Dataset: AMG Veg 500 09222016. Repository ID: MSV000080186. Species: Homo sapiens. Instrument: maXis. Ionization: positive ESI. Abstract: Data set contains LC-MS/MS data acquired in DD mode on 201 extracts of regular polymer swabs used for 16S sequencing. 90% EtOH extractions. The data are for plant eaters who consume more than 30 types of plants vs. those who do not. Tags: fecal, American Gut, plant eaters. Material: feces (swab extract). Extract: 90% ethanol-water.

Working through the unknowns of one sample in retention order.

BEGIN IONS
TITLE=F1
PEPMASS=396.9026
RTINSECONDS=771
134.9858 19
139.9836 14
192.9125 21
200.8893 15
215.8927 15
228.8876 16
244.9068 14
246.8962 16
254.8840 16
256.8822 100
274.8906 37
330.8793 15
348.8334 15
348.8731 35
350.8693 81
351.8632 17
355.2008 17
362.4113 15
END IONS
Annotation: Likely inorganic or metal-containing ion. (p = 0.65)

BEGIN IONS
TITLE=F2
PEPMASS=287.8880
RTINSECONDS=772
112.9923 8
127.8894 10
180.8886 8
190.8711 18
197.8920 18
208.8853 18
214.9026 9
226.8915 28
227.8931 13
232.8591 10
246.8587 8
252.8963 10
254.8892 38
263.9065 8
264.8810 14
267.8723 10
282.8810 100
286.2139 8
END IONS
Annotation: Likely inorganic or metal-containing ion. (p = 0.65)

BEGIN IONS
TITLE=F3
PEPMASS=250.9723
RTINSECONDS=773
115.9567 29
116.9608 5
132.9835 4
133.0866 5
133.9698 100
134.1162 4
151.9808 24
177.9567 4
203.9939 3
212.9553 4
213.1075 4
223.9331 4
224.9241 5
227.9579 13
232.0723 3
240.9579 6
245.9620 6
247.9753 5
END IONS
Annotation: Likely inorganic or metal-containing ion. (p = 0.80)
